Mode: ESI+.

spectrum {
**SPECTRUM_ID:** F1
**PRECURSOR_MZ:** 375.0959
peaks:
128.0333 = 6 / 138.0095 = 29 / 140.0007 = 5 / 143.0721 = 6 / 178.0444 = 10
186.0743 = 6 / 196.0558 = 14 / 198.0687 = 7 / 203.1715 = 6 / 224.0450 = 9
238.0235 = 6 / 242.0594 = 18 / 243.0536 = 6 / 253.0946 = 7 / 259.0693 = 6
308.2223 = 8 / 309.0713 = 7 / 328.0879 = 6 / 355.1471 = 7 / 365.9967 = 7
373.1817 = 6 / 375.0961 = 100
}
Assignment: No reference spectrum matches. Tentative formulas, best first: C19H14F3N2O3+ 0.39. Mass differences fit C5H8O4 to 243.0536. By mass alone: 128.0333 C5H6NO3+. Observed at 2.3 min.

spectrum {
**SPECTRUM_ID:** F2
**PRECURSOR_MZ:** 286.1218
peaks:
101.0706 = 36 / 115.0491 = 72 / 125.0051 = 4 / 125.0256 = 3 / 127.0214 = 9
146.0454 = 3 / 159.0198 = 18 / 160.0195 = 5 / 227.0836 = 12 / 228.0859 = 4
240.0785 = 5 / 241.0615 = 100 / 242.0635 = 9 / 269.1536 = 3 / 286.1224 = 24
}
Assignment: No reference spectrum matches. No confident formula. By mass alone: 115.0491 C4H7N2O2+, 101.0706 C4H9N2O+. Observed at 2.1 min.

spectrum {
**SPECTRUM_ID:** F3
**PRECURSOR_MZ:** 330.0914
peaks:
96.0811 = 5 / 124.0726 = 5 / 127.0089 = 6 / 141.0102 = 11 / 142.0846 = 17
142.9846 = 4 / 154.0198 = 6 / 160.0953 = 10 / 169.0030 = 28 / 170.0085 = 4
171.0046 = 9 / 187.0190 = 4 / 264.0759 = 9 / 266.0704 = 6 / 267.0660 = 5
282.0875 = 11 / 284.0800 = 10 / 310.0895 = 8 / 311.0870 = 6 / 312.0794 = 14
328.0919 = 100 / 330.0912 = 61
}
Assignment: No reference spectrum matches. No confident formula. Mass differences fit H2O to 312.0794, CH4S to 282.0875. By mass alone: 96.0811 C6H10N+. Observed at 2.1 min.

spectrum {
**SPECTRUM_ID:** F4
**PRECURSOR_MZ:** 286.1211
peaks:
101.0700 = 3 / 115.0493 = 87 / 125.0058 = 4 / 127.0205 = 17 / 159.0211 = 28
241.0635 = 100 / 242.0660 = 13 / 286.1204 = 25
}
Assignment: Ion formula probably C12H20N3O3S+. Estimated probability 0.52. Observed at 2.2 min.

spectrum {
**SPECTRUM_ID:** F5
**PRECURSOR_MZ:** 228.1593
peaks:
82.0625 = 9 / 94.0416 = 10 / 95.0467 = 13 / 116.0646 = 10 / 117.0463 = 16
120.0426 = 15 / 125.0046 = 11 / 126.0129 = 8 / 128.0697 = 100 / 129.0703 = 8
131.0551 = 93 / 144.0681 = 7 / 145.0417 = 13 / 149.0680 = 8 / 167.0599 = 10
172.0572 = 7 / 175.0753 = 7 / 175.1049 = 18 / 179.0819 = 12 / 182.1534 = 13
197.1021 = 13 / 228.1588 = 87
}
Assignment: Likely formula C12H21NO3 ([M+H]+, ion C12H22NO3+). Some main peaks are unassigned, so the spectrum may be mixed. Observed at 2.3 min.

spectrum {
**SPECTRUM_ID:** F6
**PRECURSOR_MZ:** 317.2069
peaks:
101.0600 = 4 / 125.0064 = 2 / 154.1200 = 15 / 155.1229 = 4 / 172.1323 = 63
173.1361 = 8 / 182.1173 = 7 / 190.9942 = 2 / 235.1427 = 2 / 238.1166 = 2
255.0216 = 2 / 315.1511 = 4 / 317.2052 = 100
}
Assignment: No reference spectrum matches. Tentative formulas, best first: C15H29N2O5+ 0.15. By mass alone: 101.0600 C5H9O2+. Observed at 2.3 min.

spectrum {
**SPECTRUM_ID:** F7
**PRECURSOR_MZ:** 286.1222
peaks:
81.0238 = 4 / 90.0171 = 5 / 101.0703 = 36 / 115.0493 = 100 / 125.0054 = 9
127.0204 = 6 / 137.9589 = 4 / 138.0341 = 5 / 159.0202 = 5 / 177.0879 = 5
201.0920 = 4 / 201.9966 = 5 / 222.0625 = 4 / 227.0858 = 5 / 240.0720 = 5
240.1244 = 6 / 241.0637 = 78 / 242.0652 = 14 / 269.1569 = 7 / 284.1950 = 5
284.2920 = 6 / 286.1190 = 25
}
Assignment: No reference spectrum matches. Tentative formulas, best first: C12H20N3O3S+ 0.35. Mass differences fit C2H7N to 241.0637. By mass alone: 115.0493 C4H7N2O2+, 101.0703 C4H9N2O+. Observed at 2.1 min.

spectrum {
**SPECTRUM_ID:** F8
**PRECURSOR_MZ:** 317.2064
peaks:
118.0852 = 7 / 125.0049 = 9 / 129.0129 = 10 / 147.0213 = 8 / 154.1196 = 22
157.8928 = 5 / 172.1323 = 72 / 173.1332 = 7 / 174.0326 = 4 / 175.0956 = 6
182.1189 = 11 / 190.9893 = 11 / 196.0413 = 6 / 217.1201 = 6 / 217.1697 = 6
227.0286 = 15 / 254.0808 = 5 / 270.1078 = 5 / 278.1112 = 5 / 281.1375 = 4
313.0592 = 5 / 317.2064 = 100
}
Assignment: Ion formula probably C15H29N2O5+. This scan alone may not settle the call. Observed at 2.3 min.

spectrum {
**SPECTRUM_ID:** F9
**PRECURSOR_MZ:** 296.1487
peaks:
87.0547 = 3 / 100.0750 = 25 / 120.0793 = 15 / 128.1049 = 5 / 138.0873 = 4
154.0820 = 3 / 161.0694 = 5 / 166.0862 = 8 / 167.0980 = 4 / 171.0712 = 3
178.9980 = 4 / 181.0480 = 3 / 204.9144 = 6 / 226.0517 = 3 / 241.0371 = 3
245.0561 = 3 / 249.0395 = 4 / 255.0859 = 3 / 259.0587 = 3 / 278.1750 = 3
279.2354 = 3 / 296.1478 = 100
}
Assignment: Ion formula probably C15H22NO5+. Observed at 2.3 min.

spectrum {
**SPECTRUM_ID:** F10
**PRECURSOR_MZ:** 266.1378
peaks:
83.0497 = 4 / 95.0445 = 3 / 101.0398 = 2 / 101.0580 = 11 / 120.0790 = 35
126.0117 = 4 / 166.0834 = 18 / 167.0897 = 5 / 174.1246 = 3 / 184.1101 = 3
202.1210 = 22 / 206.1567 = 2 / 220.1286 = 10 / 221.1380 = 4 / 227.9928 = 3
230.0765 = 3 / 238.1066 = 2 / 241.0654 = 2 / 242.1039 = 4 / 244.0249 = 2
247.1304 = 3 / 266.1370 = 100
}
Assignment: Ion formula probably C14H20NO4+. This scan alone may not settle the call. Observed at 2.2 min.

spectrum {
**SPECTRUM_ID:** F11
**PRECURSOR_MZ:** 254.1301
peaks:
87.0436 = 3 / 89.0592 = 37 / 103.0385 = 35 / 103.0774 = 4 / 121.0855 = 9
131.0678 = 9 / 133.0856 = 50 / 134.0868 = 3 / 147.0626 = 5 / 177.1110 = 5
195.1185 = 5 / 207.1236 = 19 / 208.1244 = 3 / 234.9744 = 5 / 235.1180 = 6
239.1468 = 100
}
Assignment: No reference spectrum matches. No confident formula. Observed at 2.2 min.

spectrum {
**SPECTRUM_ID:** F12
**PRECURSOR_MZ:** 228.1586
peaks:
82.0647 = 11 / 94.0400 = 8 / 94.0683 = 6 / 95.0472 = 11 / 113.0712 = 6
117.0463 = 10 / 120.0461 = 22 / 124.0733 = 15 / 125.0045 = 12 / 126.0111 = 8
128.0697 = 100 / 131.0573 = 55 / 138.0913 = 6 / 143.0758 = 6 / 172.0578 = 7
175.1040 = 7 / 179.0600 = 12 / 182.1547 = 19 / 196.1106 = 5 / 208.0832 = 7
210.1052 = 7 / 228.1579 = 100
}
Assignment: Likely formula C12H21NO3 ([M+H]+, ion C12H22NO3+). Estimated probability 0.76. Observed at 2.3 min.

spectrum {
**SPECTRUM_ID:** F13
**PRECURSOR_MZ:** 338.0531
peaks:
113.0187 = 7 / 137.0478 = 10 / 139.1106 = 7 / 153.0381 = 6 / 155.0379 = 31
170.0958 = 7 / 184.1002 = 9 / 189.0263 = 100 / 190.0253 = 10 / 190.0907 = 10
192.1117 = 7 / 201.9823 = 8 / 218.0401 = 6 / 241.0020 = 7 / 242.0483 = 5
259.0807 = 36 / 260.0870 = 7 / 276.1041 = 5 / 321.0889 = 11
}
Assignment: Likely famotidine, NC(N)=Nc1nc(CSCCC(N)=NS(N)(=O)=O)cs1 (C8H15N7O2S3, [M+H]+). Estimated probability 0.89. Observed at 2.0 min.
Possible structures for C8H15N7O2S3 [M+H]+ (probability): famotidine, NC(N)=Nc1nc(CSCCC(N)=NS(N)(=O)=O)cs1: 0.89; other: 0.11

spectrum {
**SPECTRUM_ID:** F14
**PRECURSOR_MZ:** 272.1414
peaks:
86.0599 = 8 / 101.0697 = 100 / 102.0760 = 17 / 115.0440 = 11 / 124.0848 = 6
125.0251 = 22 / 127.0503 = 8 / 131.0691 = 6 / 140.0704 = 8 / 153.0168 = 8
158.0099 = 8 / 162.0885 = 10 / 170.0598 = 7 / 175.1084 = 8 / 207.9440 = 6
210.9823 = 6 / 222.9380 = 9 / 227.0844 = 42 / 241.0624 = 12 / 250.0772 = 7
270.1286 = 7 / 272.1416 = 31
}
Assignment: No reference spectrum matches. No confident formula. By mass alone: 101.0697 C4H9N2O+, 86.0599 C4H8NO+. Observed at 2.2 min.

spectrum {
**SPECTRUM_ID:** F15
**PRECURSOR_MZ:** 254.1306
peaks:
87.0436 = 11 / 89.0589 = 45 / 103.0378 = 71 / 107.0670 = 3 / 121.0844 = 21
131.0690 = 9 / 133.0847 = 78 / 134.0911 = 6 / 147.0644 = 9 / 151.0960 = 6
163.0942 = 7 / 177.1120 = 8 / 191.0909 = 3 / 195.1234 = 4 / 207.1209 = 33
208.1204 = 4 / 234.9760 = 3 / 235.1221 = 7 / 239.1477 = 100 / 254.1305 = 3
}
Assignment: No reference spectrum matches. No confident formula. Observed at 2.2 min.

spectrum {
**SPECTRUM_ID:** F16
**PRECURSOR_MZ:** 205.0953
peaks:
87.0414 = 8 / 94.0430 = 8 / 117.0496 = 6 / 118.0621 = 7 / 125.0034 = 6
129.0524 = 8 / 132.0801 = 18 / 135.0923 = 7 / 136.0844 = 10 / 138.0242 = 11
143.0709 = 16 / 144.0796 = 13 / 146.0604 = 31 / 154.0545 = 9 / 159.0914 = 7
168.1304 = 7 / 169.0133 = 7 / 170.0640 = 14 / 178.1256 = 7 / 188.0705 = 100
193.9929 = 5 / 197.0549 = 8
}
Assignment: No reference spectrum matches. No confident formula. By mass alone: 159.0914 C10H11N2+, 143.0709 C7H11O3+, 132.0801 C9H10N+. Observed at 2.1 min.

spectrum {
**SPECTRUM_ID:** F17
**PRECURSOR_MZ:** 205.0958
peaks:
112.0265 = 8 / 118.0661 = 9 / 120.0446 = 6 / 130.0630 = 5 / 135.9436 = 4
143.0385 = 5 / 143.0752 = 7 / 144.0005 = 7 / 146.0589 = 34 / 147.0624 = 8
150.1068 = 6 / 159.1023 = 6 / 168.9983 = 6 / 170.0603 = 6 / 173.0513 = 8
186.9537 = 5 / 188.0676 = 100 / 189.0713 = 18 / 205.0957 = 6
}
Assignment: Ion formula C11H13N2O2+; adduct and structure open. This scan alone may not settle the call. Observed at 2.1 min.

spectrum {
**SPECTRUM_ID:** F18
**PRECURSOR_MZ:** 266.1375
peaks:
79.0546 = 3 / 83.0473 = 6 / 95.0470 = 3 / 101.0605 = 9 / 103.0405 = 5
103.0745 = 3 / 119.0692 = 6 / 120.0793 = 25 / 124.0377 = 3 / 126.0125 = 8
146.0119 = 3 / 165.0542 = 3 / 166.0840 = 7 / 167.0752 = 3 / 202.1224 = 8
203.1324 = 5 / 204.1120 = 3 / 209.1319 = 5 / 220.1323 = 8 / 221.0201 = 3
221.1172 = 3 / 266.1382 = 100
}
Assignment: Ion formula probably C14H20NO4+. This scan alone may not settle the call. Observed at 2.3 min.

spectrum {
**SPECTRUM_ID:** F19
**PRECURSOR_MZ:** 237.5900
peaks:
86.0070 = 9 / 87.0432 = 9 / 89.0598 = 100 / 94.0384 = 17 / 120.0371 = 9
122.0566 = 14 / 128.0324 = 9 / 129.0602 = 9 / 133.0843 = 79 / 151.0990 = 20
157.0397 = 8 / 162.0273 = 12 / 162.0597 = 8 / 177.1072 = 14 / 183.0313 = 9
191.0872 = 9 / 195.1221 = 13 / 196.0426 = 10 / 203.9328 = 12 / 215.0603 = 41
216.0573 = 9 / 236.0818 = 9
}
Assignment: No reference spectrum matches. No confident formula. Observed at 2.2 min.

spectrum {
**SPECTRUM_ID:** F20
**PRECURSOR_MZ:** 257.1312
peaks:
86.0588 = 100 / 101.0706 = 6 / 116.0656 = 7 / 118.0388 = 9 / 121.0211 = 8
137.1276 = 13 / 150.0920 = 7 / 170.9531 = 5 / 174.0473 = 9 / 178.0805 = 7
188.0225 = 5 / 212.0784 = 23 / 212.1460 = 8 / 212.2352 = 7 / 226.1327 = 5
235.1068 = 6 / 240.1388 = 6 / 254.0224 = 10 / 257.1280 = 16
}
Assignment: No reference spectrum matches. No confident formula. By mass alone: 150.0920 C9H12NO+, 101.0706 C4H9N2O+. Observed at 2.1 min.

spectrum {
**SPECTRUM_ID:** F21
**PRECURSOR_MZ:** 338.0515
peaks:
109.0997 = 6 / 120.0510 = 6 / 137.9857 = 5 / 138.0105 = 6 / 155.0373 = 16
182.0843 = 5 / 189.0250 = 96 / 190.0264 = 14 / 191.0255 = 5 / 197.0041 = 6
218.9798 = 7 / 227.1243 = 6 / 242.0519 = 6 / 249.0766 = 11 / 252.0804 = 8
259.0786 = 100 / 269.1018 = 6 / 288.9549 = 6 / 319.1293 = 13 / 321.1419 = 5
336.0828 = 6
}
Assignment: Likely famotidine, NC(N)=Nc1nc(CSCCC(N)=NS(N)(=O)=O)cs1 (C8H15N7O2S3, [M+H]+). Class: Azoles. Estimated probability 0.90. Observed at 2.0 min.
Possible structures for C8H15N7O2S3 [M+H]+ (probability): famotidine, NC(N)=Nc1nc(CSCCC(N)=NS(N)(=O)=O)cs1: 0.90; other: 0.10

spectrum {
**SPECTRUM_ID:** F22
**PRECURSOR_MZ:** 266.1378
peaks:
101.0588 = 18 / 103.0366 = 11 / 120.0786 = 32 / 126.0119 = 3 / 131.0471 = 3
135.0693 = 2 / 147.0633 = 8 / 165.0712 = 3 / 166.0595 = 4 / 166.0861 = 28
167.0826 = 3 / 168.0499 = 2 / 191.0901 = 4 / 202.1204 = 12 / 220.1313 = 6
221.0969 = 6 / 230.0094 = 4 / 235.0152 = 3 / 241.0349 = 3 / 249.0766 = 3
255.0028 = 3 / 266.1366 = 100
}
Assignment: Ion formula probably C14H20NO4+. Class: Carboxylic acids and derivatives. Estimated probability 0.82. Observed at 2.3 min.

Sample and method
Sample origin: Homo sapiens
Acquired on: maXis
Study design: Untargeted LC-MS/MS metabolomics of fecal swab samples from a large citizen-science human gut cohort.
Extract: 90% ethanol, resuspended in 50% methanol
Clinical group: unhealthy (not otherwise specified)
Material: feces
Data set: AmericanGut3K dataset
